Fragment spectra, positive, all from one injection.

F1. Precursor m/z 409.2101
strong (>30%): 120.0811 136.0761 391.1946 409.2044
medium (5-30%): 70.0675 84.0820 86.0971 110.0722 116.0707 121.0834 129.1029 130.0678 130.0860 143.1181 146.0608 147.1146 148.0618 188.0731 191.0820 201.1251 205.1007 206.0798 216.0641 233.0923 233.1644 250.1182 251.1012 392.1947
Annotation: [M+H]+ of C19H28N4O6; a weak lead is Tyr-Leu-Asn, CC(C)CC(NC(=O)C(N)Cc1ccc(O)cc1)C(=O)NC(CC(N)=O)C(=O)O or something close to it. (p = 0.51). Retention 3.2 min.
Assigned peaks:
- 409.2044: precursor
- 250.1182: C12H16N3O3+
- 233.1644: C14H21N2O+
- 233.0923: C12H13N2O3+
- 205.1007: C16H13+
- 191.0820: C10H11N2O2+
- 146.0608: C9H8NO+
- 143.1181: C7H15N2O+
- 136.0761: C8H10NO+
- 130.0860: C6H12NO2+
- 129.1029: C6H13N2O+
- 120.0811: C8H10N+
- 116.0707: C5H10NO2+
- 110.0722: C5H8N3+
- 86.0971: C5H12N+

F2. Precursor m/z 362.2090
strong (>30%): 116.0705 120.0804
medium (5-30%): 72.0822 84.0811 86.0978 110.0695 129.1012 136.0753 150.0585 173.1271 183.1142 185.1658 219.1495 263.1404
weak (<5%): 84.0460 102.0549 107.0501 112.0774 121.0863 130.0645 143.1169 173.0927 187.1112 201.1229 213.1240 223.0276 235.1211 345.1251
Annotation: Best ion formula, uncertain: C19H28N3O4+. Another ion of the same compound would help confirm this. (p = 0.50). Retention 3.2 min.
Assigned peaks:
- 263.1404: C14H19N2O3+ loss of C5H9NO
- 219.1495: C13H19N2O+
- 201.1229: C9H17N2O3+
- 185.1658: C10H21N2O+
- 136.0753: C8H10NO+
- 130.0645: C9H8N+
- 120.0804: C8H10N+
- 116.0705: C5H10NO2+
- 102.0549: C4H8NO2+
- 84.0811: C5H10N+

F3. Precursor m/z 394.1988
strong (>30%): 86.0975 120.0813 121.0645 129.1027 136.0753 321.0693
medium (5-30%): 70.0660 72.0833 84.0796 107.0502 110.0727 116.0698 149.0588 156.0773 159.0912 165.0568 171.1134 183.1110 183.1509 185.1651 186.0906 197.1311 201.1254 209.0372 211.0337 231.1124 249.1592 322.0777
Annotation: [M+H]+ of C19H27N3O6; probably Glu-Val-Phe, CC(C)C(NC(=O)C(N)CCC(=O)O)C(=O)NC(Cc1ccccc1)C(=O)O or a near isomer. This scan alone may not settle the call. (p = 0.77). Retention 3.2 min.
Assigned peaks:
- 249.1592: C14H21N2O2+
- 231.1124: C13H15N2O2+
- 201.1254: C12H15N3+•
- 186.0906: C12H12NO+
- 185.1651: C10H21N2O+
- 171.1134: C8H15N2O2+
- 165.0568: C12H7N+•
- 159.0912: C10H11N2+
- 156.0773: C6H10N3O2+
- 149.0588: C7H7N3O+•
- 136.0753: C8H10NO+
- 129.1027: C6H13N2O+
- 121.0645: C8H9O+
- 120.0813: C8H10N+
- 116.0698: C5H10NO2+
- 107.0502: C7H7O+
- 86.0975: C5H12N+
- 70.0660: C4H8N+
Structure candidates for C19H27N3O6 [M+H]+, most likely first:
- Glu-Val-Phe, CC(C)C(NC(=O)C(N)CCC(=O)O)C(=O)NC(Cc1ccccc1)C(=O)O: 0.07
- Glu-Phe-Val, CC(C)C(NC(=O)C(Cc1ccccc1)NC(=O)C(N)CCC(=O)O)C(=O)O: 0.07
- not listed: 0.86

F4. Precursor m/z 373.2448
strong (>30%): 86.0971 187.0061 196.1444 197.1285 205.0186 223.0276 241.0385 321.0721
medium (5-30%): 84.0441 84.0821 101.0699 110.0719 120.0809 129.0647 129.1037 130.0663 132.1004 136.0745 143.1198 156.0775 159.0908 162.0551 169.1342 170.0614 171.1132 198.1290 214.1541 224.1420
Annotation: Likely formula C17H32N4O5 ([M+H]+, ion C17H33N4O5+). Retention 3.3 min.

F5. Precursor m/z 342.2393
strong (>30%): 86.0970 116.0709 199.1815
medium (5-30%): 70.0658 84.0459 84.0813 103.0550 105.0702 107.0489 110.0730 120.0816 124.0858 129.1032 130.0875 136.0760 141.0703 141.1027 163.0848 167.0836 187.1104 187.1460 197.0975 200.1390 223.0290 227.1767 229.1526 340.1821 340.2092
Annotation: Best ion formula, uncertain: C17H32N3O4+. (p = 0.56). Retention 3.3 min.
Assigned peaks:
- 227.1767: C12H23N2O2+
- 200.1390: C9H18N3O2+
- 199.1815: C11H23N2O+
- 141.1027: C7H13N2O+
- 141.0703: C11H9+
- 136.0760: C8H10NO+
- 129.1032: C6H13N2O+
- 120.0816: C8H10N+
- 116.0709: C5H10NO2+
- 107.0489: C7H7O+
- 105.0702: C8H9+
- 103.0550: C8H7+
- 86.0970: C5H12N+
- 84.0813: C5H10N+
- 70.0658: C4H8N+
Structure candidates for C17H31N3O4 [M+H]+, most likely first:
- Leu-Ile-Pro, CCC(C)C(NC(=O)C(N)CC(C)C)C(=O)N1CCCC1C(=O)O: 0.21
- Ile-Leu-Pro, CCC(C)C(N)C(=O)NC(CC(C)C)C(=O)N1CCCC1C(=O)O: 0.13
- Leu-Leu-Pro, CC(C)CC(N)C(=O)NC(CC(C)C)C(=O)N1CCCC1C(=O)O: 0.10
- Ile-Ile-Pro, CCC(C)C(N)C(=O)NC(C(=O)N1CCCC1C(=O)O)C(C)CC: 0.09
- not listed: 0.47

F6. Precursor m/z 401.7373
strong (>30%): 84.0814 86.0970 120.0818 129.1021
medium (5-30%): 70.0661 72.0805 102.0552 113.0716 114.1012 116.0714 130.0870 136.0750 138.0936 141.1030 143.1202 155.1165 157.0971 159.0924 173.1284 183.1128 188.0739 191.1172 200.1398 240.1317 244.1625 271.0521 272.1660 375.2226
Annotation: By mass alone: 141.1030 C7H13N2O+, 130.0870 C6H12NO2+, 116.0714 C5H10NO2+, 113.0716 C5H9N2O+, 102.0552 C4H8NO2+, 86.0970 C5H12N+, 84.0814 C5H10N+, 72.0805 C4H10N+, 70.0661 C4H8N+. Commonly read as 86.0970 (leucine or isoleucine immonium), 84.0814 (lysine or pipecolate immonium), though other structures fit. Retention 3.4 min.

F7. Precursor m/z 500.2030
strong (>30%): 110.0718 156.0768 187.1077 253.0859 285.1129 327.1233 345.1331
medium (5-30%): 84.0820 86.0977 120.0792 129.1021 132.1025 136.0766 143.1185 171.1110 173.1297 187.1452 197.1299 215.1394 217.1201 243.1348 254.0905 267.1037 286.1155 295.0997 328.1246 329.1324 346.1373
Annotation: Best ion formula, uncertain: C25H30N3O8+. (p = 0.80). Retention 3.4 min.
Assigned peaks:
- 345.1331: C19H21O6+
- 327.1233: C19H19O5+
- 285.1129: C17H17O4+
- 253.0859: C16H13O3+
- 243.1348: C11H19N2O4+
- 215.1394: C10H19N2O3+
- 187.1452: C9H19N2O2+
- 187.1077: C8H15N2O3+
- 156.0768: C6H10N3O2+
- 143.1185: C7H15N2O+
- 136.0766: C8H10NO+
- 132.1025: C6H14NO2+
- 129.1021: C6H13N2O+
- 110.0718: C5H8N3+

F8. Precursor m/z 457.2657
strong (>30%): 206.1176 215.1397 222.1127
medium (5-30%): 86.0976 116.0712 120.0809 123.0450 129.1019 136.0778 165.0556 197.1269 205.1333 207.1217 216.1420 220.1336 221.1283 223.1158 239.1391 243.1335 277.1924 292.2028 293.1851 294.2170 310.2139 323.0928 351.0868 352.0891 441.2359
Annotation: Best ion formula, uncertain: C21H37N4O7+. (p = 0.54). Retention 3.4 min.
Assigned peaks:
- 441.2359: C20H33N4O7+ loss of CH4
- 310.2139: C16H28N3O3+
- 294.2170: C16H28N3O2+
- 293.1851: C16H25N2O3+
- 292.2028: C16H26N3O2+
- 277.1924: C16H25N2O2+
- 243.1335: C11H19N2O4+
- 239.1391: C12H19N2O3+
- 222.1127: C12H16NO3+
- 221.1283: C12H17N2O2+
- 220.1336: C13H18NO2+
- 215.1397: C10H19N2O3+
- 206.1176: C12H16NO2+
- 205.1333: C12H17N2O+
- 165.0556: C9H9O3+
- 129.1019: C6H13N2O+
- 120.0809: C8H10N+
- 116.0712: C5H10NO2+

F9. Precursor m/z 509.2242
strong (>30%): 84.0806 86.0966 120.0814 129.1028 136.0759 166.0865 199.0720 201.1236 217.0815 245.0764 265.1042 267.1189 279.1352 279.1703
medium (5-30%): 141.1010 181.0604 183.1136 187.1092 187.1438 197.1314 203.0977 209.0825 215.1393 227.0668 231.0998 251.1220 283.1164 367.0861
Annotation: Best ion formula, uncertain: C23H33N4O9+. (p = 0.59). Retention 3.5 min.
Assigned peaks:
- 279.1703: C15H23N2O3+
- 279.1352: C14H19N2O4+
- 267.1189: C9H19N2O7+
- 265.1042: C9H17N2O7+
- 245.0764: C9H13N2O6+
- 231.0998: C12H13N3O2+•
- 227.0668: C9H11N2O5+
- 217.0815: C8H13N2O5+
- 215.1393: C10H19N2O3+
- 201.1236: C9H17N2O3+
- 199.0720: C8H11N2O4+
- 187.1438: C9H19N2O2+
- 183.1136: C9H15N2O2+
- 181.0604: C8H9N2O3+
- 166.0865: C9H12NO2+
- 136.0759: C8H10NO+
- 129.1028: C6H13N2O+
- 120.0814: C8H10N+
- 86.0966: C5H12N+
- 84.0806: C5H10N+

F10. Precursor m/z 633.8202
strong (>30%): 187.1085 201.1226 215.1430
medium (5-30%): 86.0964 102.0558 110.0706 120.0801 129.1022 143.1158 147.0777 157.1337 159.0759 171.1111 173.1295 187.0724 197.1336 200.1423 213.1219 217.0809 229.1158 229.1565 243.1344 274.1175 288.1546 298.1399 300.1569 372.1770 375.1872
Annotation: By mass alone: 159.0759 C6H11N2O3+, 157.1337 C8H17N2O+, 120.0801 C8H10N+, 110.0706 C5H8N3+, 102.0558 C4H8NO2+, 86.0964 C5H12N+. Commonly read as 120.0801 (phenylalanine immonium), 110.0706 (histidine immonium), 86.0964 (leucine or isoleucine immonium), though other structures fit. Retention 3.5 min.

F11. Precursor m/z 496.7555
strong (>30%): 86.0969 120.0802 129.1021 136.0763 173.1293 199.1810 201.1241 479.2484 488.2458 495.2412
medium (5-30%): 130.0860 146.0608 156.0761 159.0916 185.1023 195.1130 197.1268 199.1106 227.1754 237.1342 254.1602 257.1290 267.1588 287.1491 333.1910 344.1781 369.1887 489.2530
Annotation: By mass alone: 159.0916 C10H11N2+, 156.0761 C6H10N3O2+, 136.0763 C8H10NO+, 120.0802 C8H10N+, 86.0969 C5H12N+. Commonly read as 159.0916 (tryptophan immonium), 136.0763 (tyrosine immonium), 120.0802 (phenylalanine immonium), though other structures fit. Retention 3.5 min.

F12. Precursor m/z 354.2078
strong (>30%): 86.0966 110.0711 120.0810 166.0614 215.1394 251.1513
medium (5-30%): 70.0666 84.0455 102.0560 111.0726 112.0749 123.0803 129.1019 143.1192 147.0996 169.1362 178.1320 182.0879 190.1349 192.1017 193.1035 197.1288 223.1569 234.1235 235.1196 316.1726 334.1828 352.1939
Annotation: By mass alone: 120.0810 C8H10N+, 110.0711 C5H8N3+, 86.0966 C5H12N+. Commonly read as 120.0810 (phenylalanine immonium), 110.0711 (histidine immonium), 86.0966 (leucine or isoleucine immonium), though other structures fit. Retention 3.6 min.

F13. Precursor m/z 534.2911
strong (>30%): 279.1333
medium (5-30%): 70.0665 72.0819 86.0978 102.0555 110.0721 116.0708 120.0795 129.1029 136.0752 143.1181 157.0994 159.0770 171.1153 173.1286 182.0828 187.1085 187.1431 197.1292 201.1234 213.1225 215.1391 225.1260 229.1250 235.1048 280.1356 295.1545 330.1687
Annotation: By mass alone: 143.1181 C7H15N2O+, 129.1029 C6H13N2O+, 116.0708 C5H10NO2+, 102.0555 C4H8NO2+. Retention 3.6 min.

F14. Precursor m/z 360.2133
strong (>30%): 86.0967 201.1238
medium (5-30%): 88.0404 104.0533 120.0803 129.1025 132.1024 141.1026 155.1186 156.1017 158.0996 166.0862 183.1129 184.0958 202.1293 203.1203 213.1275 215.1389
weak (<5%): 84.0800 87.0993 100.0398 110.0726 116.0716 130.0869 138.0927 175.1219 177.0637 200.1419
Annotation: [M+H]+ of C16H29N3O6; a weak lead is Asp-Leu-Ile, CCC(C)C(NC(=O)C(CC(C)C)NC(=O)C(N)CC(=O)O)C(=O)O or something close to it. Class: Polypeptides. (p = 0.50). Retention 3.6 min.
Assigned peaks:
- 215.1389: C10H19N2O3+
- 213.1275: C15H17O+
- 201.1238: C9H17N2O3+
- 183.1129: C9H15N2O2+
- 166.0862: C9H12NO2+
- 156.1017: C8H14NO2+
- 155.1186: C8H15N2O+
- 141.1026: C7H13N2O+
- 132.1024: C6H14NO2+
- 130.0869: C6H12NO2+
- 129.1025: C6H13N2O+
- 120.0803: C8H10N+
- 116.0716: C5H10NO2+
- 100.0398: C4H6NO2+
- 88.0404: C3H6NO2+
- 86.0967: C5H12N+
- 84.0800: C5H10N+

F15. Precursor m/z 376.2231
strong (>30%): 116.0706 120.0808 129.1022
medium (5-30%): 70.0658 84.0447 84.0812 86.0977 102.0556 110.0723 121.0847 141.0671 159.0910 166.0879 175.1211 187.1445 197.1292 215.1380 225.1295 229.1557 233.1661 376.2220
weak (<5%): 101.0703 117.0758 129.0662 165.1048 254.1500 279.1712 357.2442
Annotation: Best ion formula, uncertain: C20H30N3O4+. The call may need more than this one scan. (p = 0.55). Retention 3.7 min.
Assigned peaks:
- 376.2220: precursor
- 279.1712: C15H23N2O3+ loss of C5H7NO
- 254.1500: C12H20N3O3+
- 233.1661: C14H21N2O+
- 229.1557: C11H21N2O3+
- 197.1292: C10H17N2O2+
- 187.1445: C9H19N2O2+
- 159.0910: C10H11N2+
- 129.1022: C6H13N2O+
- 129.0662: C5H9N2O2+
- 120.0808: C8H10N+
- 116.0706: C5H10NO2+
- 110.0723: C5H8N3+
- 102.0556: C4H8NO2+
- 101.0703: C4H9N2O+
- 84.0812: C5H10N+
- 84.0447: C4H6NO+
- 70.0658: C4H8N+

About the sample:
Source: Homo sapiens
Mass spectrometer: maXis
Study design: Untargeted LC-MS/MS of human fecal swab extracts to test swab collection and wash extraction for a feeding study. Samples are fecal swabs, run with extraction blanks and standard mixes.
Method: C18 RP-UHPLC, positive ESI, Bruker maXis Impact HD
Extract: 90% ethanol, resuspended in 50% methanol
Material: feces (swab extract)
Title: feeding study
Keywords: human, fecal, swab wash test
